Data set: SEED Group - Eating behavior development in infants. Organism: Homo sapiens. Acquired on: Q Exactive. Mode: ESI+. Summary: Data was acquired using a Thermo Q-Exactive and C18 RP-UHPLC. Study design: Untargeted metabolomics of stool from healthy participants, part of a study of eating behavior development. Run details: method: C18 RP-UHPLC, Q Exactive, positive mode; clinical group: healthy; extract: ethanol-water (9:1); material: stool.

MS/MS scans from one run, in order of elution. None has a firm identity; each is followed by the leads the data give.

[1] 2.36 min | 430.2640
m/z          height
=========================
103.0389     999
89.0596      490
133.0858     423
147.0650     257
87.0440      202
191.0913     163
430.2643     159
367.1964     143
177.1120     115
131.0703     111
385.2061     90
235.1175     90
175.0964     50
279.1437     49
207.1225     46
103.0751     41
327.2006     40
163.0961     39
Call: Tentatively CCOC(=O)COCCOCCOCCOCCOCCOCCOCCO (C18H36O10, [M+NH4]+). Class: Carboxylic acids and derivatives. Confidence 0.68.
Peak formulas, by exact mass: 430.2643 C18H40NO10+ precursor; 385.2061 C16H33O10+ (C2H7N lost); 367.1964 C16H31O9+ (C2H9NO lost); 327.2006 C14H31O8+ (C4H9NO2 lost); 235.1175 C10H19O6+ (C8H21NO4 lost); 207.1225 C9H19O5+; 191.0913 C8H15O5+; 177.1120 C8H17O4+; 175.0964 C8H15O4+; 147.0650 C6H11O4+; 131.0703 C6H11O3+; 103.0751 C5H11O2+; 103.0389 C4H7O3+; 89.0596 C4H9O2+; 87.0440 C4H7O2+
Candidates for C18H36O10 [M+NH4]+, with the chance of each: 68% CCOC(=O)COCCOCCOCCOCCOCCOCCOCCO; 5% COC(=O)CCOCCOCCOCCOCCOCCOCCOCCO; 27% something else

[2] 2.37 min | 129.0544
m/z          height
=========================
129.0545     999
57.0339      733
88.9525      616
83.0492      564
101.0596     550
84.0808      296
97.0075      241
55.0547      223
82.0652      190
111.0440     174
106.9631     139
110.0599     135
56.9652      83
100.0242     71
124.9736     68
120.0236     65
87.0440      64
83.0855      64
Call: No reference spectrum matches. No confident formula. Neutral losses: H2O to 111.0440, CO to 101.0596, CH2O2 to 83.0492, C2H2O3 to 55.0547. Fragments with one fitting formula: 111.0440 C6H7O2+, 101.0596 C5H9O2+, 87.0440 C4H7O2+, 83.0492 C5H7O+, 57.0339 C3H5O+, 55.0547 C4H7+.

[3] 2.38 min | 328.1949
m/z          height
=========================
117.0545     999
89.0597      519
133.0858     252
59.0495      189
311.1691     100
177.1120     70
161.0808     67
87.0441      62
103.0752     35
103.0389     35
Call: [M+NH4]+ of C13H26O8, probably COC(=O)COCCOCCOCCOCCOCCO. Class: Carboxylic acids and derivatives. Confidence 0.72.
Peak formulas, by exact mass: 311.1691 C13H27O8+ (NH3 lost); 177.1120 C8H17O4+ (piece *CCOCCOCCOCCO); 161.0808 C7H13O4+ (C6H17NO4 lost); 117.0545 C5H9O3+; 89.0597 C4H9O2+ (piece *CCOCCO); 87.0441 C4H7O2+; 59.0495 C3H7O+
Candidates for C13H26O8 [M+NH4]+, with the chance of each: 72% COC(=O)COCCOCCOCCOCCOCCO; 28% something else

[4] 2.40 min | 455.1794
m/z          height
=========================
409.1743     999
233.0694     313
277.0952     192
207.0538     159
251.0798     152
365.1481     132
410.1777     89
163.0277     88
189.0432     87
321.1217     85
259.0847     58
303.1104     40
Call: Likely metal adduct ion. Confidence 0.56.

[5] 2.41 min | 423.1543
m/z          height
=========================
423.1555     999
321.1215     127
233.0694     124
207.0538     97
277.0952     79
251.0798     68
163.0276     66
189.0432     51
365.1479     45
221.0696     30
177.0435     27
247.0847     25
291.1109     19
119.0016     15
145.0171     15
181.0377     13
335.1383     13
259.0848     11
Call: Likely metal adduct ion. Confidence 0.51.

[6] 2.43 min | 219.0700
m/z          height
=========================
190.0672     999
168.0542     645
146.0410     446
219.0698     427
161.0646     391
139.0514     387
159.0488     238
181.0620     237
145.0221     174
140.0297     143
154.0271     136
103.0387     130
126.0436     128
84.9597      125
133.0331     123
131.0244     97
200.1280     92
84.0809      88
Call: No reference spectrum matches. No confident formula. Neutral losses: C2H4O2 to 159.0488. Fragments with one fitting formula: 103.0387 C4H7O3+.

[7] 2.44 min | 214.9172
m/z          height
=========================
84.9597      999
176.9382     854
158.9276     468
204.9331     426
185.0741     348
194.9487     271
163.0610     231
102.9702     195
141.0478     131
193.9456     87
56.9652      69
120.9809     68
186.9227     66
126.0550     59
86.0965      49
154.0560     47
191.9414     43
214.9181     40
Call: Likely inorganic or metal-containing ion. Confidence 0.80.

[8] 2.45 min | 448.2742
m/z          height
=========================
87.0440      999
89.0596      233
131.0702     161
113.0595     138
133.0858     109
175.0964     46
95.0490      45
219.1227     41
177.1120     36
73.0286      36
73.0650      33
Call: Tentative composition C18H42NO11+. Confidence 0.66.
Peak formulas, by exact mass: 219.1227 C10H19O5+; 175.0964 C8H15O4+; 131.0702 C6H11O3+; 113.0595 C6H9O2+; 95.0490 C6H7O+; 89.0596 C4H9O2+; 87.0440 C4H7O2+

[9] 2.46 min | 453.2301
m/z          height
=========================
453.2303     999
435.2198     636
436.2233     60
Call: Tentative composition C19H34N4NaO7+. Another ion of the same compound would help confirm this. Confidence 0.65.
Peak formulas, by exact mass: 453.2303 C19H34N4NaO7+ precursor; 435.2198 C19H32N4NaO6+ (H2O lost)

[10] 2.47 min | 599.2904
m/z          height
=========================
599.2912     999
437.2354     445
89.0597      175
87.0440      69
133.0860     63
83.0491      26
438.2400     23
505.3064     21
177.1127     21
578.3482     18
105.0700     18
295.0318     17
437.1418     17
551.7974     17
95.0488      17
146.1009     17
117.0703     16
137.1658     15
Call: Likely formula C24H48O15 ([M+Na]+, ion C24H48NaO15+). Another ion of the same compound would help confirm this. Confidence 0.82.
Peak formulas, by exact mass: 599.2912 C24H48NaO15+ precursor; 437.2354 C18H38NaO10+ (C6H10O5 lost); 177.1127 C8H17O4+; 105.0700 C8H9+; 89.0597 C4H9O2+; 87.0440 C4H7O2+; 83.0491 C5H7O+

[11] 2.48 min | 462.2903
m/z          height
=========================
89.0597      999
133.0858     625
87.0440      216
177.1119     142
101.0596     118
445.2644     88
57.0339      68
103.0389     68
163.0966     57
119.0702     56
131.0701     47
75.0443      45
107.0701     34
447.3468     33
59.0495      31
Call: [M+NH4]+ of C19H40O11; a weak lead is OCCOCCOCCOCCOCCOCCOCCOCCOCCOCO or something close to it. Confidence 0.51.
Peak formulas, by exact mass: 445.2644 C19H41O11+ (NH3 lost); 177.1119 C8H17O4+; 163.0966 C7H15O4+; 131.0701 C6H11O3+; 119.0702 C5H11O3+; 103.0389 C4H7O3+; 101.0596 C5H9O2+; 89.0597 C4H9O2+; 87.0440 C4H7O2+; 75.0443 C3H7O2+; 57.0339 C3H5O+
Candidates for C19H40O11 [M+NH4]+, with the chance of each: 8% OCCOCCOCCOCCOCCOCCOCCOCCOCC(O)CO (in silico); 3% OCCOCCOCCOCCOCCOCCOCCOCCOCCOCO; 89% something else

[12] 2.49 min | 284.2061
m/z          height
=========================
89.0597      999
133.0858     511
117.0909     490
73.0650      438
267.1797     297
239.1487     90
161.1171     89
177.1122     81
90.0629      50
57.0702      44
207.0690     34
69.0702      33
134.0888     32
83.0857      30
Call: Tentatively 3,6,9,12,15-Pentaoxaheptadecan-1-ol, CCOCCOCCOCCOCCOCCO (C12H26O6, [M+NH4]+). Confidence 0.62.
Peak formulas, by exact mass: 267.1797 C12H27O6+ (NH3 lost); 239.1487 C10H23O6+ (C2H7N lost); 117.0909 C6H13O2+ (C6H17NO4 lost); 89.0597 C4H9O2+ (C8H21NO4 lost); 73.0650 C4H9O+; 57.0702 C4H9+
Candidates for C12H26O6 [M+NH4]+, with the chance of each: 62% 3,6,9,12,15-Pentaoxaheptadecan-1-ol, CCOCCOCCOCCOCCOCCO; 38% something else

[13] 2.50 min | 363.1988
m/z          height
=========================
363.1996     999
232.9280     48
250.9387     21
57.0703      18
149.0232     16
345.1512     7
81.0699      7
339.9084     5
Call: Composition C15H32NaO8+; not identified further. Another ion of the same compound would help confirm this.

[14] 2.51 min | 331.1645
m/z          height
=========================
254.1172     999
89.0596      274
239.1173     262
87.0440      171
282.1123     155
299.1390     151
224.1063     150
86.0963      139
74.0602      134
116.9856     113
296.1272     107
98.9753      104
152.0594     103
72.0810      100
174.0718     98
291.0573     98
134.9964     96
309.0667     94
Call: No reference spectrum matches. No confident formula. Neutral losses: CH4O to 299.1390, H2O + NH3 to 296.1272. Fragments with one fitting formula: 89.0596 C4H9O2+, 87.0440 C4H7O2+, 86.0963 C5H12N+, 74.0602 C3H8NO+, 72.0810 C4H10N+.

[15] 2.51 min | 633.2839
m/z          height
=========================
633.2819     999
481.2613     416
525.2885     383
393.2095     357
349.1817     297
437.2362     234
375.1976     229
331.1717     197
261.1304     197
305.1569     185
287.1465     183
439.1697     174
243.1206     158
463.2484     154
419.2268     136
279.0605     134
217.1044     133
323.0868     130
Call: Tentative composition C27H42N6NaO10+. Another ion of the same compound would help confirm this. Confidence 0.84.

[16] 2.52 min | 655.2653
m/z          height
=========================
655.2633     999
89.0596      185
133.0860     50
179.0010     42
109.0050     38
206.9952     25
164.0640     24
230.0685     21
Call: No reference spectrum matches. No confident formula. Fragments with one fitting formula: 89.0596 C4H9O2+.

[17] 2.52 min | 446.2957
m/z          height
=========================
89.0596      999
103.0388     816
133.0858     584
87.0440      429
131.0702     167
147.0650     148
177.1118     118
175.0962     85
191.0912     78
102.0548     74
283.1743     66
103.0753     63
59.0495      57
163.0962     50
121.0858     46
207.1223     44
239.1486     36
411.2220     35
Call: Likely formula C19H40O10 ([M+NH4]+, ion C19H44NO10+). Confidence 0.81.
Peak formulas, by exact mass: 283.1743 C12H27O7+ (C7H17NO3 lost); 207.1223 C9H19O5+; 191.0912 C8H15O5+; 177.1118 C8H17O4+; 175.0962 C8H15O4+; 163.0962 C7H15O4+; 147.0650 C6H11O4+; 131.0702 C6H11O3+; 121.0858 C5H13O3+; 103.0753 C5H11O2+; 103.0388 C4H7O3+; 89.0596 C4H9O2+; 87.0440 C4H7O2+; 59.0495 C3H7O+
Candidates for C19H40O10 [M+NH4]+, with the chance of each: 30% nonaethylene glycol monomethyl ether, COCCOCCOCCOCCOCCOCCOCCOCCOCCO; 3% CC(O)COCCOCCOCCOCCOCCOCCOCCOCCO; 67% something else

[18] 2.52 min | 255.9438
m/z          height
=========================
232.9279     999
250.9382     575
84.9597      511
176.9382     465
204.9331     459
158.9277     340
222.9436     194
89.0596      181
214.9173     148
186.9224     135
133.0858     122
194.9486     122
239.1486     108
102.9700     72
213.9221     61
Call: Likely inorganic or metal-containing ion. Confidence 0.80.

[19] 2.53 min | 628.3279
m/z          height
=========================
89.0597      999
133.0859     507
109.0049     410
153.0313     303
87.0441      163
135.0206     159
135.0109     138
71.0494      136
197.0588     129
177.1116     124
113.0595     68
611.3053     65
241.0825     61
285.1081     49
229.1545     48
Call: Likely formula C27H45N7O10 ([M+H]+, ion C27H46N7O10+). Class: Carboxylic acids and derivatives. A better scan would help confirm this. Confidence 0.85.
Peak formulas, by exact mass: 611.3053 C27H43N6O10+ (NH3 lost); 229.1545 C11H21N2O3+; 197.0588 C13H9O2+; 177.1116 C8H17O4+; 113.0595 C6H9O2+; 89.0597 C4H9O2+; 87.0441 C4H7O2+; 71.0494 C4H7O+

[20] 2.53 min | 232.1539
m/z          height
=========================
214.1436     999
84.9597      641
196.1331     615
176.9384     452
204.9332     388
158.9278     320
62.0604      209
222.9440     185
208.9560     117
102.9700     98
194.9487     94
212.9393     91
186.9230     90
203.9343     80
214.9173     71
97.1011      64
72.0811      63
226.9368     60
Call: Composition C11H22NO4+; not identified further. Much of the strong signal is not assigned to this ion.

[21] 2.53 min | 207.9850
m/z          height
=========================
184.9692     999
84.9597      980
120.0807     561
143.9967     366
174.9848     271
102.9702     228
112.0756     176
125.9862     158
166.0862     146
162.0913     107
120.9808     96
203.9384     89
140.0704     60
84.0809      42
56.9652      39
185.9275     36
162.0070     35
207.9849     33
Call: Likely calcium adduct ion: CaC6H6N3OS+. Confidence 0.63.

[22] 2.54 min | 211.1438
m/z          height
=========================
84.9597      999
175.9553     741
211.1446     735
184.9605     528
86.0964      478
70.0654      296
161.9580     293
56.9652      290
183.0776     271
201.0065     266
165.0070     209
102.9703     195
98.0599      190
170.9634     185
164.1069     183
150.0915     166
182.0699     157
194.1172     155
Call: Composition C11H19N2O2+; not identified further. A better scan would help confirm this. Much of the strong signal is not assigned to this ion.

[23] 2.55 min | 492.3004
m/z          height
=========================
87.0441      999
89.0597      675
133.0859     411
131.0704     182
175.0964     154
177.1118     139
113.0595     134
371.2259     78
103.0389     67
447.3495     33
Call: Tentative composition C20H46NO12+. Class: Organooxygen compounds. Confidence 0.68.
Peak formulas, by exact mass: 371.2259 C16H35O9+ (C4H11NO3 lost); 177.1118 C8H17O4+; 175.0964 C8H15O4+; 131.0704 C6H11O3+; 113.0595 C6H9O2+; 103.0389 C4H7O3+; 89.0597 C4H9O2+; 87.0441 C4H7O2+

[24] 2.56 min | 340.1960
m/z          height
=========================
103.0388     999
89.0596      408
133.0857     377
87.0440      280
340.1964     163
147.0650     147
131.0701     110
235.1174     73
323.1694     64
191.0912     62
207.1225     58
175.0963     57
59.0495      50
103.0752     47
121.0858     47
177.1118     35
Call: Tentatively 1,4,7,10,13,16,19-heptaoxacyclohenicosan-2-one, O=C1COCCOCCOCCOCCOCCOCCO1 (C14H26O8, [M+NH4]+). Confidence 0.64.
Peak formulas, by exact mass: 340.1964 C14H30NO8+ precursor; 323.1694 C14H27O8+ (NH3 lost); 235.1174 C10H19O6+ (C4H11NO2 lost); 207.1225 C9H19O5+ (C5H11NO3 lost); 191.0912 C8H15O5+ (C6H15NO3 lost); 175.0963 C8H15O4+ (C6H15NO4 lost); 147.0650 C6H11O4+ (C8H19NO4 lost); 131.0701 C6H11O3+; 121.0858 C5H13O3+; 103.0752 C5H11O2+; 103.0388 C4H7O3+; 89.0596 C4H9O2+; 87.0440 C4H7O2+; 59.0495 C3H7O+
Candidates for C14H26O8 [M+NH4]+, with the chance of each: 64% 1,4,7,10,13,16,19-heptaoxacyclohenicosan-2-one, O=C1COCCOCCOCCOCCOCCOCCO1; 36% something else

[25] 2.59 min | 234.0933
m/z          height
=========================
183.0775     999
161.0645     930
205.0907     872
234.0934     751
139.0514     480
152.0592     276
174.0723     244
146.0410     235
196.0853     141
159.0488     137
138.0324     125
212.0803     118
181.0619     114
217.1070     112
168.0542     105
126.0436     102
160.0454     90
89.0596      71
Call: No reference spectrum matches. No confident formula. Neutral losses: C2H4O2 to 174.0723. Fragments with one fitting formula: 89.0596 C4H9O2+.
